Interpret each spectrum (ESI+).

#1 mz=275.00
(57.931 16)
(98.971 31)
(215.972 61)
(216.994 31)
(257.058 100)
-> Likely inorganic or metal-containing ion. A better scan would help confirm this. Estimated probability 0.78. Retention 381 s.

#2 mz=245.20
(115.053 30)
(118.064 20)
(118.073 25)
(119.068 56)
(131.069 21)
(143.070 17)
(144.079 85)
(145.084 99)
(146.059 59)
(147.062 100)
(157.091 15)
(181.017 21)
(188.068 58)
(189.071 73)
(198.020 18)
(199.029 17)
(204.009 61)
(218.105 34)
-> Likely inorganic or metal-containing ion. A better scan would help confirm this. Estimated probability 0.78. The spectrum may be mixed. Retention 383 s.

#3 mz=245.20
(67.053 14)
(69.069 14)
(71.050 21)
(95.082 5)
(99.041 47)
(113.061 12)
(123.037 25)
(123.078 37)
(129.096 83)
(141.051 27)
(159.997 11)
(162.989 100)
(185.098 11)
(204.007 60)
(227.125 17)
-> Likely inorganic or metal-containing ion. A better scan would help confirm this. Estimated probability 0.78. Retention 380 s.

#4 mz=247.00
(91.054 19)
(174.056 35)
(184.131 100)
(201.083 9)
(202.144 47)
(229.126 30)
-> Likely inorganic or metal-containing ion. A better scan would help confirm this. Estimated probability 0.78. Retention 383 s.

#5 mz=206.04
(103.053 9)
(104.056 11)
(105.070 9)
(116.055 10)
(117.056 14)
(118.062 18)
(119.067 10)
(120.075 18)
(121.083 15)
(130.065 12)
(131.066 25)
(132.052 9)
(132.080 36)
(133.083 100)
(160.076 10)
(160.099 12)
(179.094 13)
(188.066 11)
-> No confident match or formula. Retention 381 s.

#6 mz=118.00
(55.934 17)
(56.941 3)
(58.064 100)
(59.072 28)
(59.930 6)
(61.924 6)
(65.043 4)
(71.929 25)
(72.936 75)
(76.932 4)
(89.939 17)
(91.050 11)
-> Likely inorganic or metal-containing ion. Estimated probability 0.80. Retention 382 s.

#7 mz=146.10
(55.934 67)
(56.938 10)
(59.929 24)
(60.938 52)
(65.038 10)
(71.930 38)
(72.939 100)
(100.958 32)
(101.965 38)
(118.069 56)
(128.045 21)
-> Likely inorganic or metal-containing ion. Estimated probability 0.80. Retention 382 s.

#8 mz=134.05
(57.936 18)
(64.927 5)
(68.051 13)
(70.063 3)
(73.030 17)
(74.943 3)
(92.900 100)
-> Likely inorganic or metal-containing ion. A better scan would help confirm this. Estimated probability 0.78. Retention 381 s.

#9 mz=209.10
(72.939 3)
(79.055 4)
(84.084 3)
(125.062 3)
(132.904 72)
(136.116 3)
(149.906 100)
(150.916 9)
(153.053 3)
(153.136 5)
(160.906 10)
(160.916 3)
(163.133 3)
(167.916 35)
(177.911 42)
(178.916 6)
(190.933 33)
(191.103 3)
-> Likely inorganic or metal-containing ion. Estimated probability 0.80. Retention 380 s.

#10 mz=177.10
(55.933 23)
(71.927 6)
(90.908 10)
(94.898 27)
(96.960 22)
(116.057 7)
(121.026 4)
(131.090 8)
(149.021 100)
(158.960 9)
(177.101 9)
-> Likely inorganic or metal-containing ion. A better scan would help confirm this. Estimated probability 0.78. Retention 382 s.

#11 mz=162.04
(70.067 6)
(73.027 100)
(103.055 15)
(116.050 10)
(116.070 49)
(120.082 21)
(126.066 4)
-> Unknown. Retention 384 s.

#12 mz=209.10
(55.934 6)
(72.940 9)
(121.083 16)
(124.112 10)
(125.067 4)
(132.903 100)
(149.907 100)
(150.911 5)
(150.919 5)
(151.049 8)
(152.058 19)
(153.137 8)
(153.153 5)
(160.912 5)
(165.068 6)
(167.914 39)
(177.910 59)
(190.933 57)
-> Likely inorganic or metal-containing ion. Estimated probability 0.80. Retention 383 s.

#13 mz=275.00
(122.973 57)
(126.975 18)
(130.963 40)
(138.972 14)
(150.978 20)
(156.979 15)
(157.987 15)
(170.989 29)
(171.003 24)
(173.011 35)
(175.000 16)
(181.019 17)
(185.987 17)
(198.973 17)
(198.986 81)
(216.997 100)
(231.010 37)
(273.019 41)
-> Likely inorganic or metal-containing ion. A better scan would help confirm this. Estimated probability 0.78. Retention 383 s.

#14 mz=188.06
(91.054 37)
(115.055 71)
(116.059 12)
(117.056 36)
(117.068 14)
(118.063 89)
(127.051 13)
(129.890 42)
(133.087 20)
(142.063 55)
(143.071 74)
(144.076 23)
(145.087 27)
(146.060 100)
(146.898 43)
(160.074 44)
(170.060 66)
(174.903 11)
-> Likely inorganic or metal-containing ion. A better scan would help confirm this. Estimated probability 0.78. Retention 381 s.

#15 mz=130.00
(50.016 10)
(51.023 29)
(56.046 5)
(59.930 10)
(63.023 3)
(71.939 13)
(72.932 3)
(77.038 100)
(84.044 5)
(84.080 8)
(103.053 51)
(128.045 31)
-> Likely inorganic or metal-containing ion. A better scan would help confirm this. Estimated probability 0.78. Retention 383 s.

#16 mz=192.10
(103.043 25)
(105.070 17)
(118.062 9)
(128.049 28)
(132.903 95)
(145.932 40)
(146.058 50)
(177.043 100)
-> Likely inorganic or metal-containing ion. A better scan would help confirm this. Estimated probability 0.78. The spectrum may be mixed. Retention 382 s.

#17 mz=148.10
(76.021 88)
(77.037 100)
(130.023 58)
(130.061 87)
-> Likely inorganic or metal-containing ion. A better scan would help confirm this. Estimated probability 0.77. Retention 382 s.

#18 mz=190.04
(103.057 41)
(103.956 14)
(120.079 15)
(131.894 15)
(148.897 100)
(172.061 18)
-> Likely inorganic or metal-containing ion. A better scan would help confirm this. Estimated probability 0.78. Retention 384 s.

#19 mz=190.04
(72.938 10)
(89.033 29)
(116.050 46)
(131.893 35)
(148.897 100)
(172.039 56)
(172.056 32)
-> Likely inorganic or metal-containing ion. A better scan would help confirm this. Estimated probability 0.78. Retention 381 s.

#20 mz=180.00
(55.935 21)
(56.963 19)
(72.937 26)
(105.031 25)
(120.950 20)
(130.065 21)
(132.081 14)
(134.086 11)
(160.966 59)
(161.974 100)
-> Likely inorganic or metal-containing ion. A better scan would help confirm this. Estimated probability 0.78. Retention 383 s.

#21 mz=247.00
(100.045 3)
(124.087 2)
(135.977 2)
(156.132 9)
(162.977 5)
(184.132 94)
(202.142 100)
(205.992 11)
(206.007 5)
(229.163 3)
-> Likely inorganic or metal-containing ion. A better scan would help confirm this. Estimated probability 0.78. Retention 380 s.

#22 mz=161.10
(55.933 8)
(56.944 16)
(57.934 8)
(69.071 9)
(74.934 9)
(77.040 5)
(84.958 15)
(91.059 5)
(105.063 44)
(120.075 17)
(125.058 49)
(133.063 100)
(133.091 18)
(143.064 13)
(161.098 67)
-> Likely inorganic or metal-containing ion. A better scan would help confirm this. Estimated probability 0.78. Retention 382 s.

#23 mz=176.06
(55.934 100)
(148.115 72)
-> Likely inorganic or metal-containing ion. A better scan would help confirm this. Estimated probability 0.78. Retention 384 s.

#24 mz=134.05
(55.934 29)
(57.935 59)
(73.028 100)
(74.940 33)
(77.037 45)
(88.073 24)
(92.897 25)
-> Likely inorganic or metal-containing ion. A better scan would help confirm this. Estimated probability 0.78. Retention 384 s.

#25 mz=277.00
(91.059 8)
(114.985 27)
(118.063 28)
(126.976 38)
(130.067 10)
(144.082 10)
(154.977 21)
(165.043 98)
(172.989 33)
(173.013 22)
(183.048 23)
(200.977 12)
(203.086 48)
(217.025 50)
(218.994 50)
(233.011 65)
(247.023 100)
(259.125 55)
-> Likely inorganic or metal-containing ion. A better scan would help confirm this. Estimated probability 0.78. Retention 382 s.

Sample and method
Organism: Mus musculus
MS platform: ABI Sciex 5600 TripleTOF
Preparation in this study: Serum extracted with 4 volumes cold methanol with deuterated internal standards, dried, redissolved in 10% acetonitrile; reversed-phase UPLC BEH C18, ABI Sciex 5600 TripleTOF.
Sample: treatment: none (chow diet); genotype: Ahr heterozygous (Ahr+/-); material: serum
Data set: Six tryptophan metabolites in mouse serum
